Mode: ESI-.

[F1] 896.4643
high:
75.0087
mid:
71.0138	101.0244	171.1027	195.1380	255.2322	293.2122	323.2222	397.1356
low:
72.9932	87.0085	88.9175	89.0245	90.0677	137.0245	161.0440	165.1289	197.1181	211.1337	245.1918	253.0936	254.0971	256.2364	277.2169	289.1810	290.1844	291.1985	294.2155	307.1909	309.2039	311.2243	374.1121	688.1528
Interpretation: Ion formula probably C45H70NO17-. Energy setting: 27.5.
Assigned peaks: 397.1356 C15H25O12- | 323.2222 C19H31O4- | 311.2243 C18H31O4- | 307.1909 C18H27O4- | 293.2122 C18H29O3- | 289.1810 C18H25O3- | 277.2169 C18H29O2- | 254.0971 C19H12N- | 253.0936 C9H17O8- | 245.1918 C17H25O- | 211.1337 C12H19O3- | 197.1181 C11H17O3- | 171.1027 C9H15O3- | 165.1289 C11H17O- | 137.0245 C7H5O3- | 101.0244 C4H5O3- | 89.0245 C3H5O3- | 87.0085 C3H3O3- | 75.0087 C2H3O3- | 72.9932 C2HO3- | 71.0138 C3H3O2-

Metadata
Source given for the study: Saraca dives
Mass spectrometer: Q Exactive
Project: Reference metabolome of Saraca dives, several tissues, redundant spectra removed
